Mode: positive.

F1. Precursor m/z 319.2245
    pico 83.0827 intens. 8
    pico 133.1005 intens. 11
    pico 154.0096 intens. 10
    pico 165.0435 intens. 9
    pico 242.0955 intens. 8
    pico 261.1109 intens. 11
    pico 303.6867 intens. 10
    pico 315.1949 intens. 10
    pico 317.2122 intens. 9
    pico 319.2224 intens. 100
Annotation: Ion formula C18H32NaO3+; adduct and structure open. Another ion of the same compound would help confirm this. RT 8.0 min.

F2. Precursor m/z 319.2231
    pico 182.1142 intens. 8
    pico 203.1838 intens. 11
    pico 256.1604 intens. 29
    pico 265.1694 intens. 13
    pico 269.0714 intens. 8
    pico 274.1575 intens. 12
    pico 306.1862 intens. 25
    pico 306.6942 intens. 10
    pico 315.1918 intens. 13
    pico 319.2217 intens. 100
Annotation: Best ion formula, uncertain: C18H32NaO3+. Another ion of the same compound would help confirm this. Much of the strong signal is not assigned to this ion. RT 8.0 min.

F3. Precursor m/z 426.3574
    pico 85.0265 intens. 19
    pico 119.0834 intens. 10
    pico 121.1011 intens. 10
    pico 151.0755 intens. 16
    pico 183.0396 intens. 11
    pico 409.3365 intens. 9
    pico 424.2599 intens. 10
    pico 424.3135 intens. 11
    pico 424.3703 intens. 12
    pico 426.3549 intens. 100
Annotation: Ion formula C25H48NO4+; adduct and structure open. A better scan would help confirm this. RT 8.1 min.

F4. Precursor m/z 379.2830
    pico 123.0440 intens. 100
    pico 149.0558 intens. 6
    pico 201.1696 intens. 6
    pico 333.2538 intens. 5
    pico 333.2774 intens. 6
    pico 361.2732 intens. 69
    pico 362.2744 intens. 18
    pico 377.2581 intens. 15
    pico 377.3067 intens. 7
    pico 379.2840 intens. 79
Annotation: Ion C23H39O4+, likely [M+H]+ of C23H38O4; structure open. A better scan would help confirm this. RT 8.1 min.
Assigned peaks: 379.2840 C23H39O4+ precursor | 361.2732 C23H37O3+ | 333.2774 C22H37O2+ | 123.0440 C7H7O2+

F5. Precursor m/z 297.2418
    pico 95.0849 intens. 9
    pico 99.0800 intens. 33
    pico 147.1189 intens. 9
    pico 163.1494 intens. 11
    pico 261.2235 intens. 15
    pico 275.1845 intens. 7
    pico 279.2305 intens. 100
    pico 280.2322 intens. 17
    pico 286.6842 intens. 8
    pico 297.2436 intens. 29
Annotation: Ion formula C18H33O3+; adduct and structure open. A better scan would help confirm this. RT 7.9 min.
Assigned peaks: 297.2436 C18H33O3+ precursor | 279.2305 C18H31O2+ | 99.0800 C6H11O+ | 95.0849 C7H11+

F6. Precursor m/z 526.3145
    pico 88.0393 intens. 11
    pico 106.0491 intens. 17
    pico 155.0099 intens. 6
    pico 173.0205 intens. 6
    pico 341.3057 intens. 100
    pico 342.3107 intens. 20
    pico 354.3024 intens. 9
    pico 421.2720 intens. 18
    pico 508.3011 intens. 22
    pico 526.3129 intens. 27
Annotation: Ion formula C24H49NO9P+; adduct and structure open. RT 8.1 min.

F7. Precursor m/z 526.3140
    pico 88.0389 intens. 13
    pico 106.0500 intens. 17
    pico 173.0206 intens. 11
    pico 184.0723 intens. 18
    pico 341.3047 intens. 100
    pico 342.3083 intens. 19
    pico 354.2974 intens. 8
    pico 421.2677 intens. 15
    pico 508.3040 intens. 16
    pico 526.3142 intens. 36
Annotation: Likely the lipid LPS 18:0 (C24H48NO9P, [M+H]+). RT 8.1 min.
Assigned peaks: 526.3142 C24H49NO9P+ precursor | 341.3047 C21H41O3+ | 184.0723 C5H15NO4P+ | 173.0206 C3H10O6P+ | 106.0500 C3H8NO3+ | 88.0389 C3H6NO2+

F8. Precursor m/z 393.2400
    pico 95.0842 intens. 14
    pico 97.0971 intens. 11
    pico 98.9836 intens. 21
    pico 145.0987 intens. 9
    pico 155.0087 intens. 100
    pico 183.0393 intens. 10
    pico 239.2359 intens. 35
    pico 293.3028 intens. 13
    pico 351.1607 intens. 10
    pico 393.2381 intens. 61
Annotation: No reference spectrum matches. Formula: undetermined. RT 8.0 min.

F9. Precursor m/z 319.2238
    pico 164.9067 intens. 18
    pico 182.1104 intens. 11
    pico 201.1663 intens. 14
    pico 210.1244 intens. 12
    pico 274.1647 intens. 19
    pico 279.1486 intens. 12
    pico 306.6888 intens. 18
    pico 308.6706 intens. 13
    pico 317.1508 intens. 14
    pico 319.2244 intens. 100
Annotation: Best ion formula, uncertain: C18H32NaO3+. Another ion of the same compound would help confirm this. Much of the strong signal is not assigned to this ion. RT 8.1 min.

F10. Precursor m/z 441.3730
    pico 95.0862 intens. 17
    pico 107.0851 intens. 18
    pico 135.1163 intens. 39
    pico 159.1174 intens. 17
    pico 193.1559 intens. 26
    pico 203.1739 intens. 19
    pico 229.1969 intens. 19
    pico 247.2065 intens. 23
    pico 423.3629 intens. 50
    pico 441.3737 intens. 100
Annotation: Ion C30H49O2+, likely [M+H]+ of C30H48O2; structure open. RT 7.9 min.

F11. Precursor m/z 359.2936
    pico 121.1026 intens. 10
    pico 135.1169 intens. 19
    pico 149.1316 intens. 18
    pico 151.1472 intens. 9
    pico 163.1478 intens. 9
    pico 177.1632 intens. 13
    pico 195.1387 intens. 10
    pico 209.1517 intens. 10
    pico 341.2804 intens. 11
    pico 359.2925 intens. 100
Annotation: Ion formula C24H39O2+; adduct and structure open. RT 7.8 min.

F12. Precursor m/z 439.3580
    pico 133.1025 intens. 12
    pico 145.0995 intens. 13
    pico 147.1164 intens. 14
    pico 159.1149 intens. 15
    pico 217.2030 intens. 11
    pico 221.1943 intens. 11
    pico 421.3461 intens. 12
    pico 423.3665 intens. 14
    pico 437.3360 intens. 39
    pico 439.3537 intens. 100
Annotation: Best ion formula, uncertain: C30H47O2+. A better scan would help confirm this. RT 7.7 min.

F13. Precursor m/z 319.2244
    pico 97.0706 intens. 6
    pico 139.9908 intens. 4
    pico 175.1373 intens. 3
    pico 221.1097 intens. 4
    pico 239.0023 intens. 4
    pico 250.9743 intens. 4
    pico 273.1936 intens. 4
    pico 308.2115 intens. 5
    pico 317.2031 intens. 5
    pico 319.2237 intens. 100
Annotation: Ion formula C18H32NaO3+; adduct and structure open. Another ion of the same compound would help confirm this. RT 7.9 min.

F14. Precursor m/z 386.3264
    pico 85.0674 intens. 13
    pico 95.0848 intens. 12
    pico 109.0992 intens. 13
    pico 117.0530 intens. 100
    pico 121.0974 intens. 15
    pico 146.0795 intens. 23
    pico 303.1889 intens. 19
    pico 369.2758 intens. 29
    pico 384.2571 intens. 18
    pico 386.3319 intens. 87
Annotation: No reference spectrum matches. Formula: undetermined. Low-mass fragments fit 121.0974 C4H13N2O2+, 95.0848 C7H11+. RT 8.0 min.

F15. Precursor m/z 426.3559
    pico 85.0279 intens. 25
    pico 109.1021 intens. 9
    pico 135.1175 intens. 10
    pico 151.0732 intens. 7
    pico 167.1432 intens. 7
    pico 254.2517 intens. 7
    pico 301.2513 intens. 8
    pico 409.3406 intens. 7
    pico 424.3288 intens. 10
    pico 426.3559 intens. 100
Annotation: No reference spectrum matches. Formula: undetermined. Low-mass fragments fit 167.1432 C11H19O+, 85.0279 C4H5O2+. RT 8.1 min.

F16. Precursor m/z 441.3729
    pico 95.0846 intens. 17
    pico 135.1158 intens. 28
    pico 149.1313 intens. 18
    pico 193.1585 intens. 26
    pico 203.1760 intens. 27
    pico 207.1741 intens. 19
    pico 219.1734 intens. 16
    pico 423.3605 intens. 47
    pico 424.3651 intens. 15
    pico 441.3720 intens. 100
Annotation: Ion formula C30H49O2+; adduct and structure open. RT 7.9 min.

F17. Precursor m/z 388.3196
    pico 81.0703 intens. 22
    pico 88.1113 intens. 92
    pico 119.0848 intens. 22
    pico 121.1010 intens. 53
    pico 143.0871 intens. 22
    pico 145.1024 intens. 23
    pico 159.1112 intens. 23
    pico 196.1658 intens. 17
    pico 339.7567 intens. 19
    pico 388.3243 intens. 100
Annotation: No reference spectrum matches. Candidate ion formulas, none certain: C25H42NO2+ (24% of fragment height). Low-mass fragments fit 121.1010 C9H13+, 119.0848 C9H11+, 88.1113 C5H14N+. RT 7.8 min.

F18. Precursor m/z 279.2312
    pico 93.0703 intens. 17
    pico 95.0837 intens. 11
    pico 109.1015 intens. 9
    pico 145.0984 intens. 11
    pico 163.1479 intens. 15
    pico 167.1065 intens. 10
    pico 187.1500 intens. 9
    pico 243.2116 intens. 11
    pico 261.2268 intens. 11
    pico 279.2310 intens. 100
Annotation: Ion formula C18H31O2+; adduct and structure open. RT 8.0 min.

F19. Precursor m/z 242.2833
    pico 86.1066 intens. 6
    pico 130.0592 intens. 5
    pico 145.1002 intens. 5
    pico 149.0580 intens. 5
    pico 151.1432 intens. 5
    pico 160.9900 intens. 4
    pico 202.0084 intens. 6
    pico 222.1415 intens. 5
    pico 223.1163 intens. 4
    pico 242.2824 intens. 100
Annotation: Best ion formula, uncertain: C16H36N+. A better scan would help confirm this. RT 7.8 min.

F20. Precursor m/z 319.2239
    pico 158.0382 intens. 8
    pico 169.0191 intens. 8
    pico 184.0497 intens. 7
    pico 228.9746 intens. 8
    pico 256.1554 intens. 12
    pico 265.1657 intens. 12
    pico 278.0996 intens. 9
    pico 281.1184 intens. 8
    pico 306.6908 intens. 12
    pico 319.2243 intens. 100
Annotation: Ion formula C18H32NaO3+; adduct and structure open. Another ion of the same compound would help confirm this. RT 8.0 min.

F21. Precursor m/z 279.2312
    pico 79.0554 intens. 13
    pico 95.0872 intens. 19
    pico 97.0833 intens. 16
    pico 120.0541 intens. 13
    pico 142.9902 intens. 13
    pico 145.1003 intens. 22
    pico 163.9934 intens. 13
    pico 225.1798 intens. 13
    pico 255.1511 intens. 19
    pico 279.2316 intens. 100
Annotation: Ion formula C18H31O2+; adduct and structure open. Much of the strong signal is not assigned to this ion. RT 7.9 min.

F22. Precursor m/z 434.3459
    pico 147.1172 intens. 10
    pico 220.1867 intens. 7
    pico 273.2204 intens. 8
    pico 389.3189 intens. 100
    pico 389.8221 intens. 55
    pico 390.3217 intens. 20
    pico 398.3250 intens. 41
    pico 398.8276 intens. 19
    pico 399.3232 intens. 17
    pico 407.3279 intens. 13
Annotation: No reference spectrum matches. Formula: undetermined. Neutral losses: 2 H2O to 398.3250. RT 7.8 min.

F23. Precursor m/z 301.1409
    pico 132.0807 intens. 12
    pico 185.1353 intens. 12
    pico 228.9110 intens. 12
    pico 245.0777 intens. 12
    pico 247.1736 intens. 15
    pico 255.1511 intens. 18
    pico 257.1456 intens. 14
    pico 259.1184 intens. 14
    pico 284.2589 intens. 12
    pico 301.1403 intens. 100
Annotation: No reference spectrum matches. Formula: undetermined. Neutral losses: C4H8 to 245.0777. Low-mass fragments fit 132.0807 C9H10N+. RT 7.8 min.

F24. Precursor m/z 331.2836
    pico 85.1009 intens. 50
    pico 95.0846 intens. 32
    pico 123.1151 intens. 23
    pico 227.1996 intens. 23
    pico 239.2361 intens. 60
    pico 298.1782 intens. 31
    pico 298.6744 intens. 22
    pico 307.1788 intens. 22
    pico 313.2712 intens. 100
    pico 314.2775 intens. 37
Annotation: Ion formula C19H39O4+; adduct and structure open. RT 7.9 min.

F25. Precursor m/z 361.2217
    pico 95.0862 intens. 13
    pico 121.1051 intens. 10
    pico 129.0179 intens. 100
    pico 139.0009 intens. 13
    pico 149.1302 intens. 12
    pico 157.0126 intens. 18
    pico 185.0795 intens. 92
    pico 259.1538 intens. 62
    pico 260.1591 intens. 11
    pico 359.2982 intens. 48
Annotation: [M+H]+ of C18H32O7; best candidate, uncertain: Tributyl citrate, CCCCOC(=O)CC(O)(CC(=O)OCCCC)C(=O)OCCCC. A better scan would help confirm this. RT 7.8 min.
Assigned peaks: 259.1538 C13H23O5+ | 185.0795 C9H13O4+ | 157.0126 C6H5O5+ | 129.0179 C5H5O4+ | 95.0862 C7H11+
Ranked candidates for C18H32O7 [M+H]+: Tributyl citrate, CCCCOC(=O)CC(O)(CC(=O)OCCCC)C(=O)OCCCC 0.54 | CCCCOC(=O)CC(O)(CC(=O)OCC(C)C)C(=O)OCCCC 0.15 | tris(2-methylpropyl) 2-hydroxypropane-1,2,3-tricarboxylate, CC(C)COC(=O)CC(O)(CC(=O)OCC(C)C)C(=O)OCC(C)C 0.07 | CCCCOC(=O)CC(O)(CC(=O)OCC(C)C)C(=O)OCC(C)C 0.03 | none of these 0.21

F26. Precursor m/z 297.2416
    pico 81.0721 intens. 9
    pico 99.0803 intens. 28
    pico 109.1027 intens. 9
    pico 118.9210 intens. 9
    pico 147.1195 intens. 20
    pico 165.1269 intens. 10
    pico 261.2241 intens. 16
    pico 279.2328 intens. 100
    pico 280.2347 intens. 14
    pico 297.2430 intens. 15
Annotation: Ion formula C18H33O3+; adduct and structure open. RT 7.9 min.

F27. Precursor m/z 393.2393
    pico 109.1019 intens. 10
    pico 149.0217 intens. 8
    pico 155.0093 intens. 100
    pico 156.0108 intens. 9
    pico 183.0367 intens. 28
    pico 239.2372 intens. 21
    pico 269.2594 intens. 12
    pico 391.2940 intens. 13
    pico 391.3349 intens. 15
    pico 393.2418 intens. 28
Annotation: Best ion formula, uncertain: C19H38O6P+. Class: Glycerophospholipids. RT 8.0 min.
Assigned peaks: 393.2418 C19H38O6P+ precursor | 239.2372 C16H31O+ | 155.0093 C3H8O5P+

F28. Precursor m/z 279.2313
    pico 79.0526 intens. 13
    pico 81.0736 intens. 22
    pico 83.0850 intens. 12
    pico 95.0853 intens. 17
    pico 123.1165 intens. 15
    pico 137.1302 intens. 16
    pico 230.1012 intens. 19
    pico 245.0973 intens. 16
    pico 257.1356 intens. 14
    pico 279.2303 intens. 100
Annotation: Best ion formula, uncertain: C18H31O2+. Much of the strong signal is not assigned to this ion. RT 8.0 min.

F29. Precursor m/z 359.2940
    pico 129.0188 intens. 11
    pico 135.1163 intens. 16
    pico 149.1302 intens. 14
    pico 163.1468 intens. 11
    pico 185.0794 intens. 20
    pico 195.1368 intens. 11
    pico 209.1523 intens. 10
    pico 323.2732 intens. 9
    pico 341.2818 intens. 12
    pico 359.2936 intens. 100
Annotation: Ion formula C24H39O2+; adduct and structure open. RT 7.8 min.

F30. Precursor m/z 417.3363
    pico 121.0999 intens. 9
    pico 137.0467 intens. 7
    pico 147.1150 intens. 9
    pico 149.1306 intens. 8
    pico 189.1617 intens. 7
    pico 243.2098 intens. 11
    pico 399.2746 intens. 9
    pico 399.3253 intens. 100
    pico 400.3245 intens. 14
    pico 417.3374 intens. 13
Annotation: Ion C27H45O3+, likely [M+H]+ of C27H44O3; structure open. Class: Steroids and steroid derivatives. RT 7.7 min.
Assigned peaks: 417.3374 C27H45O3+ precursor | 399.3253 C27H43O2+ | 243.2098 C18H27+ | 121.0999 C9H13+

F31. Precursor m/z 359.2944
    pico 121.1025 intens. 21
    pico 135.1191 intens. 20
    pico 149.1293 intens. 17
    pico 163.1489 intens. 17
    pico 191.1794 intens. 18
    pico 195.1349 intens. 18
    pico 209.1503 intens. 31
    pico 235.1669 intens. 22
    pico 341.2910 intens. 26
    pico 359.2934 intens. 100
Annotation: Best ion formula, uncertain: C24H39O2+. RT 7.8 min.

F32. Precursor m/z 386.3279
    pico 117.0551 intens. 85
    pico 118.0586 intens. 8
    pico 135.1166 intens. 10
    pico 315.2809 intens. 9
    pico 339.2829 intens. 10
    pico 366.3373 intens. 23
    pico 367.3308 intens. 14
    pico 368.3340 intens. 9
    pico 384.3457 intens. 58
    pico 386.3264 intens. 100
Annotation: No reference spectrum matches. Formula: undetermined. Low-mass fragments fit 135.1166 C10H15+. RT 8.0 min.

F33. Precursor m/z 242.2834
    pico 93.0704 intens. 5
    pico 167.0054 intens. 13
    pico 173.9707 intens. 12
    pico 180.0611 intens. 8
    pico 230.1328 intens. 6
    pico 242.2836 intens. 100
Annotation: Best ion formula, uncertain: C16H36N+. RT 7.9 min.

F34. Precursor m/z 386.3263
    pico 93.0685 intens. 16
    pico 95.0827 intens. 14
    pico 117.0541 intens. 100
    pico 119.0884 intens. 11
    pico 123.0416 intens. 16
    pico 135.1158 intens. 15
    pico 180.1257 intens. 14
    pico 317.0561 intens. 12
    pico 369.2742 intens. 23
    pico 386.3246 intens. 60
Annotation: Best ion formula, uncertain: C22H44NO4+. A better scan would help confirm this. RT 8.0 min.

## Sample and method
Sample origin: Mus musculus
Mass spectrometer: Bruker impact HD (Q-TOF)
Time: embryonic day 17.5
Material: feces
Project: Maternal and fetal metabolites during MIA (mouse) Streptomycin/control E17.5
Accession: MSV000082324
